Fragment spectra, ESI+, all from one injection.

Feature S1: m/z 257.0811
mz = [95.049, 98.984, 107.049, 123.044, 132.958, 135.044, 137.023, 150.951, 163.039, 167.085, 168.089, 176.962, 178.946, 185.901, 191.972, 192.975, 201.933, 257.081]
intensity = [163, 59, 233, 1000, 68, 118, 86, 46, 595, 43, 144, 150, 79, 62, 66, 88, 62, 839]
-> [M+H]+ of C15H12O4, probably Dihydrodaidzein, O=C1c2ccc(O)cc2OCC1c1ccc(O)cc1. Class: Isoflavonoids. Eluted at 0.7 min.
Ranked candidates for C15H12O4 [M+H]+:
  Dihydrodaidzein, O=C1c2ccc(O)cc2OCC1c1ccc(O)cc1, p=84%
  4,6-dihydroxy-2-(4-hydroxyphenyl)-2,3-dihydroinden-1-one, O=C1c2cc(O)cc(O)c2CC1c1ccc(O)cc1, p=3%
  not listed, p=13%
Assigned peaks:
  95.049 = C6H7O+
  107.049 = C7H7O+
  123.044 = C7H7O2+
  135.044 = C8H7O2+
  137.023 = C7H5O3+
  163.039 = C9H7O3+
  167.085 = C13H11+
  257.081 = C15H13O4+ (precursor)

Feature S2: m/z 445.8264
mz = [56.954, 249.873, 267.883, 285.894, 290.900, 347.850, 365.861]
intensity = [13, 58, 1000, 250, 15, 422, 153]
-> Likely inorganic or metal-containing ion. Eluted at 0.7 min.

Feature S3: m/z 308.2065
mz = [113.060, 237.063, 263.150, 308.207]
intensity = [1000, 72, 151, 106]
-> Ion formula probably C14H30NO6+. Eluted at 5.4 min.
Assigned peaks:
  113.060 = C6H9O2+
  263.150 = C12H23O6+
  308.207 = C14H30NO6+ (precursor)

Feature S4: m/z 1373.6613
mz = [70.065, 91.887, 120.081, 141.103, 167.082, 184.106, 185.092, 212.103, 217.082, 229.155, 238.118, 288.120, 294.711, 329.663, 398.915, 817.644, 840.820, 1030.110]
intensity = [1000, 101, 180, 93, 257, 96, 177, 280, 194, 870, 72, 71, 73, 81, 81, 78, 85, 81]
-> No confident match or formula. Eluted at 6.0 min.

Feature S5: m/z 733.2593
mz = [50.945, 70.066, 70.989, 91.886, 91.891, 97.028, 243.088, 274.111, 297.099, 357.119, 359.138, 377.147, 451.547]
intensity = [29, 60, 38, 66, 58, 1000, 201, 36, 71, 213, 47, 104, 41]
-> Unknown. Eluted at 6.0 min.

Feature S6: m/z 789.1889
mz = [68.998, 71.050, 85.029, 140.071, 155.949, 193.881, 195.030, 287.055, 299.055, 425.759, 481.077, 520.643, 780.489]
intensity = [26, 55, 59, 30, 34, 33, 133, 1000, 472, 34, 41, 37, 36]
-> Not annotated. Eluted at 6.7 min.

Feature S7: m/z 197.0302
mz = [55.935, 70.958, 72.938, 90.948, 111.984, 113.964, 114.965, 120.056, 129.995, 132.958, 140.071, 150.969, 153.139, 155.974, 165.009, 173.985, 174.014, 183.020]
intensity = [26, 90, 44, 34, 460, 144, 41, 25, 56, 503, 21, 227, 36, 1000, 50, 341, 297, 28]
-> Likely inorganic or metal-containing ion. Eluted at 6.8 min.

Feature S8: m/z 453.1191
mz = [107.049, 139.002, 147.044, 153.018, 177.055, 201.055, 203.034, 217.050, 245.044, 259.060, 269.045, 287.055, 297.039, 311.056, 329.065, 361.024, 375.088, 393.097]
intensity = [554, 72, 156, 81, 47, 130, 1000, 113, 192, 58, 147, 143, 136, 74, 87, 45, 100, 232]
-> Tentative formulas, best first: C24H21O9+, score 0.44; C25H17N4O5+, score 0.14. Precursor loses C2H4O2 to 393.097. Eluted at 7.3 min.

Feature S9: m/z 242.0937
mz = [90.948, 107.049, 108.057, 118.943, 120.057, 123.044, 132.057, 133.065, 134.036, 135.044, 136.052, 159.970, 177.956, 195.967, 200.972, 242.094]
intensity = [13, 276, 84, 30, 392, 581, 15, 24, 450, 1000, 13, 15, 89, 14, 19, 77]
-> Tentative formulas, best first: C12H17ClNO2+, score 0.29. Eluted at 7.9 min.

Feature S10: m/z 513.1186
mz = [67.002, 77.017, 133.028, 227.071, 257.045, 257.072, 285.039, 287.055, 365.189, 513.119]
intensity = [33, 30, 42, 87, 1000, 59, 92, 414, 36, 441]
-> Ion C29H21O9+, likely [M+H]+ of C29H20O9; structure open. Eluted at 9.7 min.
Assigned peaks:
  133.028 = C8H5O2+
  227.071 = C14H11O3+
  257.045 = C14H9O5+
  285.039 = C15H9O6+
  287.055 = C15H11O6+
  513.119 = C29H21O9+ (precursor)

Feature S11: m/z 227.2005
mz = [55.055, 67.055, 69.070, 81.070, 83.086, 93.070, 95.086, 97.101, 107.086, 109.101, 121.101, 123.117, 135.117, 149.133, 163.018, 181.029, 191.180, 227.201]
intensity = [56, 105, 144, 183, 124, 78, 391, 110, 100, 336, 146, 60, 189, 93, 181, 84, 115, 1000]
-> Ion C14H27O2+, likely [M+H]+ of C14H26O2; structure open. Eluted at 10.6 min.
Ranked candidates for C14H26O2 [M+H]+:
  oxacyclopentadecan-8-one, O=C1CCCCCCCOCCCCCC1, p=6%
  14-hydroxytetradec-9-en-2-one, CC(=O)CCCCCCC=CCCCCO, p=5%
  tetradeca-5,9-diene-1,14-diol, OCCCCC=CCCC=CCCCCO, p=4%
  not listed, p=85%
Assigned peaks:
  55.055 = C4H7+
  67.055 = C5H7+
  69.070 = C5H9+
  81.070 = C6H9+
  83.086 = C6H11+
  93.070 = C7H9+
  95.086 = C7H11+
  97.101 = C7H13+
  107.086 = C8H11+
  109.101 = C8H13+
  121.101 = C9H13+
  123.117 = C9H15+
  149.133 = C11H17+
  191.180 = C14H23+
  227.201 = C14H27O2+ (precursor)

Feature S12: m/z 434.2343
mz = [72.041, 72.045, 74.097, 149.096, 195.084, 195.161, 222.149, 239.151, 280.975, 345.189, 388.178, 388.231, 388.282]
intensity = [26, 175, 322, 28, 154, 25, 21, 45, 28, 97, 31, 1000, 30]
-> No confident match or formula. Eluted at 10.9 min.

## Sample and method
Organism: Eubacterium ramulus
Mass spectrometer: Q Exactive
Setting: anaerobic
Method: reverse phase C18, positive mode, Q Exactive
Material: bacterial culture
Medium: PBS 1x enriched with chemical compounds
Extract: methanol-water 1:1
Time: 72 h
Project: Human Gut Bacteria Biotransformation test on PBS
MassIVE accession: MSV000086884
